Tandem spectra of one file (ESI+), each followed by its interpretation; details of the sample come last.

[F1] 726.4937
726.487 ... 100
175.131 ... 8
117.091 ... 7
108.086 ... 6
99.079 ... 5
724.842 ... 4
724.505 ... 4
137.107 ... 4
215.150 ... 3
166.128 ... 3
By mass alone: 137.107 C8H13N2+, 117.091 C6H13O2+. No formula scored well. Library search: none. Observed at 555 s.

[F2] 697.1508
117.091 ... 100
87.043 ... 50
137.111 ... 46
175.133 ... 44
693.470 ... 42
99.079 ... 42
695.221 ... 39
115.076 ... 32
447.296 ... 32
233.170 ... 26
By mass alone: 117.091 C6H13O2+, 87.043 C4H7O2+. No formula scored well. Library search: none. Observed at 557 s.

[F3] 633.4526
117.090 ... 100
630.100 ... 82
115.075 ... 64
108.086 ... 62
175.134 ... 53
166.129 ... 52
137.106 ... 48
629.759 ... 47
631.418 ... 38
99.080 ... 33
By mass alone: 115.075 C6H11O2+, 99.080 C6H11O+. No formula scored well. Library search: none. Observed at 557 s.

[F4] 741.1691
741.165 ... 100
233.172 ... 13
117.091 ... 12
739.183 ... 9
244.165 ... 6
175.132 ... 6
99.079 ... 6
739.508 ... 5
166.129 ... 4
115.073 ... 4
By mass alone: 117.091 C6H13O2+. No formula scored well. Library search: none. Observed at 553 s.

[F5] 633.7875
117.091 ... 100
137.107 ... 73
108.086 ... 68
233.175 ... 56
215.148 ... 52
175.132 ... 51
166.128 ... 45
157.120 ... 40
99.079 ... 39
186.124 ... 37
By mass alone: 137.107 C8H13N2+, 117.091 C6H13O2+. No formula scored well. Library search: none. Observed at 560 s.

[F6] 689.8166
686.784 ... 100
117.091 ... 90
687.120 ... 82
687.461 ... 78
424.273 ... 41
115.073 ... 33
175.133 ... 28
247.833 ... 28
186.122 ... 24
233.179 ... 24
By mass alone: 117.091 C6H13O2+. No formula scored well. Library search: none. Observed at 559 s.

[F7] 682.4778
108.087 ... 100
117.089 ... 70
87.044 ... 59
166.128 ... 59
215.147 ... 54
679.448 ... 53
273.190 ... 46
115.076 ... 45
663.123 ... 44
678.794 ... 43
By mass alone: 87.044 C4H7O2+. No formula scored well. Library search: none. Observed at 560 s.

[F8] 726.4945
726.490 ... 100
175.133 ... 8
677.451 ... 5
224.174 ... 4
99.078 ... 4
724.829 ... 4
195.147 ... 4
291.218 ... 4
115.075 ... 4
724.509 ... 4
By mass alone: 115.075 C6H11O2+. No formula scored well. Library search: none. Observed at 555 s.

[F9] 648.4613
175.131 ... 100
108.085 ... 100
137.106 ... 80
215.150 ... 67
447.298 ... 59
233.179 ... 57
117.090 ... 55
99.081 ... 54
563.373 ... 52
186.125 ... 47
By mass alone: 99.081 C6H11O+. No formula scored well. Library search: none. Observed at 554 s.

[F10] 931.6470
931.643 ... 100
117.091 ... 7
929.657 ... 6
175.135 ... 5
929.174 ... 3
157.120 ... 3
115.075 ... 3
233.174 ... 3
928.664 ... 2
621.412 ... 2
By mass alone: 117.091 C6H13O2+, 115.075 C6H11O2+. No formula scored well. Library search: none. Observed at 547 s.

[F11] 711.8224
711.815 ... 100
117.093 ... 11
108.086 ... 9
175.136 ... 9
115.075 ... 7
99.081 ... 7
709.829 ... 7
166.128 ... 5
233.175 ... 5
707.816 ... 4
By mass alone: 99.081 C6H11O+. No formula scored well. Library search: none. Observed at 556 s.

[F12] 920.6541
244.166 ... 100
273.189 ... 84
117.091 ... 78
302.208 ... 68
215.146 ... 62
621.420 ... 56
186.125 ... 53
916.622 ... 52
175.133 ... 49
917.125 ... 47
By mass alone: 117.091 C6H13O2+. No formula scored well. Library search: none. Observed at 550 s.

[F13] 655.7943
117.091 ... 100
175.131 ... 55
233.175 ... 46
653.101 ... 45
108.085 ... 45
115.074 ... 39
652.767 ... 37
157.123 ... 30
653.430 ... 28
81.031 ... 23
By mass alone: 117.091 C6H13O2+. No formula scored well. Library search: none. Observed at 552 s.

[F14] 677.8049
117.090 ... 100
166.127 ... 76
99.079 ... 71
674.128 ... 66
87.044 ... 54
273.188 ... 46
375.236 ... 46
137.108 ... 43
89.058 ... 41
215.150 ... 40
By mass alone: 137.108 C8H13N2+, 87.044 C4H7O2+. No formula scored well. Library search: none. Observed at 546 s.

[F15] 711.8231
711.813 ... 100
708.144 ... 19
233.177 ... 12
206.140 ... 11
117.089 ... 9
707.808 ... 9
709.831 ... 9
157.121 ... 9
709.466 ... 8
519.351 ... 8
No formula scored well. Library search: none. Observed at 554 s.

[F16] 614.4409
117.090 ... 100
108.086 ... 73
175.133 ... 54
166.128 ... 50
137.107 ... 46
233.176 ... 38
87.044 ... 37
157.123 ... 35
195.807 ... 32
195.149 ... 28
By mass alone: 137.107 C8H13N2+, 87.044 C4H7O2+. No formula scored well. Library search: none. Observed at 547 s.

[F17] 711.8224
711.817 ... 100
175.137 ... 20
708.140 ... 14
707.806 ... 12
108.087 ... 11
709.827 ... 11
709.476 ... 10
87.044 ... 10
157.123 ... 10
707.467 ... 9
By mass alone: 87.044 C4H7O2+. No formula scored well. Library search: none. Observed at 555 s.

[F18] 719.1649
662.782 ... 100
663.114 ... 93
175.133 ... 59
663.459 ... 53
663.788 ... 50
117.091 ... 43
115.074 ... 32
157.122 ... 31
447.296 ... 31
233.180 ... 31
By mass alone: 117.091 C6H13O2+. No formula scored well. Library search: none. Observed at 557 s.

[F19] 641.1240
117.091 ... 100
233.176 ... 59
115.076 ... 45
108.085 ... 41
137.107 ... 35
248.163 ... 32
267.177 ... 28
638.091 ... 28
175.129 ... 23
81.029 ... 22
By mass alone: 137.107 C8H13N2+, 117.091 C6H13O2+, 115.076 C6H11O2+. No formula scored well. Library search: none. Observed at 556 s.

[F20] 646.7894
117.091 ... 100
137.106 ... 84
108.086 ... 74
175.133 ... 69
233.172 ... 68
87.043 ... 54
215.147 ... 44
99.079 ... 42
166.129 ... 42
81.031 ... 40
By mass alone: 117.091 C6H13O2+, 87.043 C4H7O2+. No formula scored well. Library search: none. Observed at 559 s.

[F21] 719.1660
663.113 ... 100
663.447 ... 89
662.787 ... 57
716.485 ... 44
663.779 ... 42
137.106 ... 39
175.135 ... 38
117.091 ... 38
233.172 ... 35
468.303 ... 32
By mass alone: 117.091 C6H13O2+. No formula scored well. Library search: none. Observed at 558 s.

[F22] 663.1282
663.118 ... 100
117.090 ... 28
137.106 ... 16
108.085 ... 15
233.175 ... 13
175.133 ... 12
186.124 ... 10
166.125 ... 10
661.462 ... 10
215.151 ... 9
No formula scored well. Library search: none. Observed at 551 s.

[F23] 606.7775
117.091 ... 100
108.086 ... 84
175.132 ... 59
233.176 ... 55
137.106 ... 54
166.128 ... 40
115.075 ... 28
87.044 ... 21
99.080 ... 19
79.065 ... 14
By mass alone: 117.091 C6H13O2+, 87.044 C4H7O2+. No formula scored well. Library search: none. Observed at 551 s.

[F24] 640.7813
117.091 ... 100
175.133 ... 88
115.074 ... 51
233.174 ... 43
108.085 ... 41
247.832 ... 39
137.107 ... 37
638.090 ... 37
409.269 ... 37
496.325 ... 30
By mass alone: 137.107 C8H13N2+, 117.091 C6H13O2+. No formula scored well. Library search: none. Observed at 557 s.

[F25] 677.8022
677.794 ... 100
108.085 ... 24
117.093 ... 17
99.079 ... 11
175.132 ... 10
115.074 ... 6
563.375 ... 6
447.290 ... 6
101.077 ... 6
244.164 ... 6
No formula scored well. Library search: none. Observed at 548 s.

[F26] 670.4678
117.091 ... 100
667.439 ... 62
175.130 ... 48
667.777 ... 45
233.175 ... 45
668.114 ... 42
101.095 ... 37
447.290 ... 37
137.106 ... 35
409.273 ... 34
By mass alone: 117.091 C6H13O2+. No formula scored well. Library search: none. Observed at 550 s.

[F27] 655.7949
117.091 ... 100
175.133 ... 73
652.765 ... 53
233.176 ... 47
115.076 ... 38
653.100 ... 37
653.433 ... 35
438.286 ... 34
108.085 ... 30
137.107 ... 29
By mass alone: 137.107 C8H13N2+, 117.091 C6H13O2+, 115.076 C6H11O2+. No formula scored well. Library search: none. Observed at 553 s.

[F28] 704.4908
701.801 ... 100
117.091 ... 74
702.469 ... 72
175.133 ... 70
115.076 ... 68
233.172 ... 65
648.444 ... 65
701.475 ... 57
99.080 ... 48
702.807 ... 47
By mass alone: 117.091 C6H13O2+, 99.080 C6H11O+. No formula scored well. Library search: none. Observed at 557 s.

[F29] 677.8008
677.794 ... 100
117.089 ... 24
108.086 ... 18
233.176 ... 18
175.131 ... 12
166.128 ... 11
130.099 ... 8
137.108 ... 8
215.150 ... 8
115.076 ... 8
By mass alone: 115.076 C6H11O2+. No formula scored well. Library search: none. Observed at 547 s.

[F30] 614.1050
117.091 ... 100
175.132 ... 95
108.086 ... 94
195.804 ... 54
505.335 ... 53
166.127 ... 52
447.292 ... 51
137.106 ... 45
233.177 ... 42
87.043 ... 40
By mass alone: 137.106 C8H13N2+, 117.091 C6H13O2+, 87.043 C4H7O2+. No formula scored well. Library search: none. Observed at 549 s.
